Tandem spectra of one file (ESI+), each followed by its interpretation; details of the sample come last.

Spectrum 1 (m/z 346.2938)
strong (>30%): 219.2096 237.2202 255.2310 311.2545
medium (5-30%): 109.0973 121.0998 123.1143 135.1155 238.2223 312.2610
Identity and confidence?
Fragments: 311.2545 C19H35O3+, 237.2202 C16H29O+, 219.2096 C16H27+. C19H40NO4+; most likely C19H36O4 as [M+NH4]+. No structure assigned. Class: Glycerolipids. Confidence 0.96. tR 6.8 min.

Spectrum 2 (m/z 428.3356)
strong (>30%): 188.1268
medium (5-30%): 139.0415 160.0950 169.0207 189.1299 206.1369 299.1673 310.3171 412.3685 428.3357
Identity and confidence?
Ion formula probably C24H46NO5+. This scan alone may not settle the call. Confidence 0.77. tR 6.9 min.

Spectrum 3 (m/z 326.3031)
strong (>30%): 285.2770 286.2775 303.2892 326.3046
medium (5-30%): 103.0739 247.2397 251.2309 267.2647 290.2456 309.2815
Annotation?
Ion formula probably C20H40NO2+. Confidence 0.57. tR 6.9 min.

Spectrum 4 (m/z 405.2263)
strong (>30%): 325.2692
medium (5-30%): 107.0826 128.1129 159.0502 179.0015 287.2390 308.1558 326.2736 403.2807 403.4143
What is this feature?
C18H38NaO6S+; most likely C18H38O6S as [M+Na]+. No structure assigned. This scan alone may not settle the call. Confidence 0.83. tR 7.1 min.
Structure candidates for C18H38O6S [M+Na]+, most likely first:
- 2-(2-tetradecoxyethoxy)ethyl hydrogen sulfate, CCCCCCCCCCCCCCOCCOCCOS(=O)(=O)O: 0.35
- not listed: 0.65

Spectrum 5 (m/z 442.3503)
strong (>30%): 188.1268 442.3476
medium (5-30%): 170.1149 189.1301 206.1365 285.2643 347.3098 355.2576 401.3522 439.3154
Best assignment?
C25H48NO5+; most likely C25H47NO5 as [M+H]+. No structure assigned. Class: Fatty Acyls. This scan alone may not settle the call. Confidence 0.87. tR 7.2 min.

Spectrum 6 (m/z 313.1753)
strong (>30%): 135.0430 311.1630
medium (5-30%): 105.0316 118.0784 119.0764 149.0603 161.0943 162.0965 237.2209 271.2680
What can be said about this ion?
Composition C18H26NaO3+; not identified further. Class: Cinnamic acids and derivatives. This ion alone may not settle the call. Confidence 0.96. tR 7.2 min.

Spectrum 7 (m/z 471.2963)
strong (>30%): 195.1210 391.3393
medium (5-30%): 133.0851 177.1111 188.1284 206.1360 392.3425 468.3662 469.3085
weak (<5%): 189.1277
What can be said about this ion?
Assigned ions: 391.3393 C22H47O5+, 177.1111 C8H17O4+, 133.0851 C6H13O3+. [M+H]+ of C22H46O8S; a weak lead is CCCCCCCCCCCCCCOCCOCCOCCOCCOS(=O)(=O)O or something close to it. Class: Organic sulfuric acids and derivatives. Confidence 0.67. tR 7.3 min.
Structure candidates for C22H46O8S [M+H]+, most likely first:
- CCCCCCCCCCCCCCOCCOCCOCCOCCOS(=O)(=O)O: 0.67
- not listed: 0.33

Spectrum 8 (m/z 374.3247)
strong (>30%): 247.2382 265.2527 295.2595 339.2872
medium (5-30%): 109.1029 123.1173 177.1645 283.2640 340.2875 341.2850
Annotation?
Ion formula probably C21H44NO4+. Confidence 0.57. tR 7.4 min.

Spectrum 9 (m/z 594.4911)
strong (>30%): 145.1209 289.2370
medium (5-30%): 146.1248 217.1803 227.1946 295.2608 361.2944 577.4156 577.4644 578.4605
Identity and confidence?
C32H68NO8+; most likely C32H64O8 as [M+NH4]+. No structure assigned. Class: Organooxygen compounds. This scan alone may not settle the call. Confidence 0.81. tR 7.4 min.
Structure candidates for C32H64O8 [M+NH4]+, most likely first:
- 1,6,11,16,21,26,31,36-octaoxacyclotetracontane, C1CCOCCCCOCCCCOCCCCOCCCCOCCCCOCCCCOCCCCOC1: 0.31
- not listed: 0.69

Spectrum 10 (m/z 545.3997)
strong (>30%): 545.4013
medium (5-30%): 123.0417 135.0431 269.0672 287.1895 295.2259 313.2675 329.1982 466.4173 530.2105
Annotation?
Ion formula probably C28H58NaO8+. This ion alone may not settle the call. tR 7.5 min.

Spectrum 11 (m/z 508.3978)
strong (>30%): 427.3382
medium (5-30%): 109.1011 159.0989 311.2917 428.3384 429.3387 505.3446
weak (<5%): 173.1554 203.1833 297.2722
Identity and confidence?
Ion formula probably C30H54NO5+. This scan alone may not settle the call. Confidence 0.77. tR 7.9 min.

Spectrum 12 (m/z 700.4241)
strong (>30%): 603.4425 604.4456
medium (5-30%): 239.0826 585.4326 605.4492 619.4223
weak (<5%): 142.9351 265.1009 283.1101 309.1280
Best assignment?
Ion formula probably C31H67NNaO12S+. This ion alone may not settle the call. Confidence 0.82. tR 8.2 min.

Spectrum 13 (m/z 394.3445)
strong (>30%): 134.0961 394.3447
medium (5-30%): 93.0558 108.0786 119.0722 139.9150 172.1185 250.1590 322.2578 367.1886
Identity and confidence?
Ion formula probably C28H44N+. tR 9.2 min.

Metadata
Species: Homo sapiens
Mass spectrometer: maXis
Preparation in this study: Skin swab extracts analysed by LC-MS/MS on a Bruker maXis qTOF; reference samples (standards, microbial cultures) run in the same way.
Material: skin swab
Dataset: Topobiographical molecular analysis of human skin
